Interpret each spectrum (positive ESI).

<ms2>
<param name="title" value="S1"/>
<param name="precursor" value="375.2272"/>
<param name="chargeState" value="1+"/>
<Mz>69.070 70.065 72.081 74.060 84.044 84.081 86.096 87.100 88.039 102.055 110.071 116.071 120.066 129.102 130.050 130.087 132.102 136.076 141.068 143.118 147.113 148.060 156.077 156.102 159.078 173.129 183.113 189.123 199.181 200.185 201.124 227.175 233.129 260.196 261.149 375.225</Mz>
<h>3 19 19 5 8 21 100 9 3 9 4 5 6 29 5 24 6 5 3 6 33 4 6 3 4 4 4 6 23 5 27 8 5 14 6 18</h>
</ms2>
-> Small ions: 120.066 C4H10NO3+, 116.071 C5H10NO2+, 102.055 C4H8NO2+, 86.096 C5H12N+, 84.081 C5H10N+, 84.044 C4H6NO+, 72.081 C4H10N+, 70.065 C4H8N+. Possible markers: 86.096 (leucine or isoleucine immonium), 84.081 (lysine or pipecolate immonium), 70.065 (proline immonium). Formula candidates: C21H31N2O4+ 0.32. Observed at 85 s.

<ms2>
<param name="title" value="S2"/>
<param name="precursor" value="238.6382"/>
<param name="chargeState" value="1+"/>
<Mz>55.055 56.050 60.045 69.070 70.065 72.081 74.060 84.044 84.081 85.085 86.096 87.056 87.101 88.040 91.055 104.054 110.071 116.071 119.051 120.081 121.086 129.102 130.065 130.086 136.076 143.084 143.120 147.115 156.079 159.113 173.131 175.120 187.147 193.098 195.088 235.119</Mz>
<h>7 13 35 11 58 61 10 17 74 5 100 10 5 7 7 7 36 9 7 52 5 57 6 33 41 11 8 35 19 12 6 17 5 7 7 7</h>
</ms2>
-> No annotation. Observed at 120 s.

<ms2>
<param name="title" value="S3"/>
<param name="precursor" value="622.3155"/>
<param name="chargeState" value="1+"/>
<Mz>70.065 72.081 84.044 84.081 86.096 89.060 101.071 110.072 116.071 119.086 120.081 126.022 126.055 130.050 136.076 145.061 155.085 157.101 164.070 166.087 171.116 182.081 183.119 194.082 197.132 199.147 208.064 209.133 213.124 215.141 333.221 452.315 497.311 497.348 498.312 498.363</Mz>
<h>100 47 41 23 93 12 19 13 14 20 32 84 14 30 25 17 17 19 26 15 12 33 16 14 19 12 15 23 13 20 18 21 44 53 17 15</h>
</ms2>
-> Small ions: 157.101 C12H13+, 130.050 C5H8NO3+, 120.081 C8H10N+, 119.086 C9H11+, 116.071 C5H10NO2+, 101.071 C4H9N2O+, 89.060 C4H9O2+, 86.096 C5H12N+, 84.081 C5H10N+, 84.044 C4H6NO+, 72.081 C4H10N+, 70.065 C4H8N+. Possible markers: 120.081 (phenylalanine immonium), 86.096 (leucine or isoleucine immonium), 84.081 (lysine or pipecolate immonium). Observed at 159 s.

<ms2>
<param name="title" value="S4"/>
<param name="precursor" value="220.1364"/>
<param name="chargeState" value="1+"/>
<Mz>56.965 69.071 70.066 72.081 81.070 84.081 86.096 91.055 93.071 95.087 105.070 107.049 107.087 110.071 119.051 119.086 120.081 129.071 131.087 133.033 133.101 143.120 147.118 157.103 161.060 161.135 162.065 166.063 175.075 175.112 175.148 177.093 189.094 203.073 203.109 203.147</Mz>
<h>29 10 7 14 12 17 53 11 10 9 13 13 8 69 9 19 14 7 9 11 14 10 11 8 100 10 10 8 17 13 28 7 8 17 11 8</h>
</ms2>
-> Small ions: 86.096 C5H12N+, 84.081 C5H10N+, 72.081 C4H10N+, 70.066 C4H8N+, 69.071 C5H9+. Possible markers: 86.096 (leucine or isoleucine immonium), 84.081 (lysine or pipecolate immonium). Observed at 161 s.

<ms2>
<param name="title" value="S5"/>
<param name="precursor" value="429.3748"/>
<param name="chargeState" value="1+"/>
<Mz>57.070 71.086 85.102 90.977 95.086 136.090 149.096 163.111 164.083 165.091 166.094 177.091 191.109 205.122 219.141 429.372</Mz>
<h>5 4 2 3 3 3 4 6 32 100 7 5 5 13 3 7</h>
<annotation>"C4H9+" "" "" "" "" "" "C10H13O+" "C11H15O+" "C10H12O2+•" "C10H13O2+" "" "C11H13O2+" "" "C13H17O2+" "" "C29H49O2+ (precursor)"</annotation>
</ms2>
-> C29H49O2+; most likely C29H48O2 as [M+H]+. No structure assigned. Likely class: Prenol lipids. (p = 0.72). Observed at 422 s.
Candidates for C29H48O2 [M+H]+, with the chance of each: C=C(C)CCCC(C)CCCC(C)CCCC1(C)CCc2c(C)c(O)c(C)c(C)c2O1, p=30%; C=C(C)C(CCC(C)CCCC(C)C)CCC1(C)CCc2c(C)c(O)c(C)c(C)c2O1, p=3%; not listed, p=67%

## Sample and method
Organism: Mus musculus
MS platform: Q-Exactive
Preparation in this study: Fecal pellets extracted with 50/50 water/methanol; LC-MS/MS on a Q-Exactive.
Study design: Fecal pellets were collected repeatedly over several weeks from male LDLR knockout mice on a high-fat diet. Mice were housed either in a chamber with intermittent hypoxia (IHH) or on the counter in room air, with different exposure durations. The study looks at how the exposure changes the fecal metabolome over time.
This injection: setting: In chamber; genotype: LDLR knockout; time: collection 11; latitude and longitude as deposited: 32.84 N, 117.26 W; cage: 1; medium: high-fat diet; extract: 50/50 water/methanol; dose: 8 weeks; material: feces; treatment: intermittent hypoxia (IHH)
Study: Mouse Fecal Metabolites
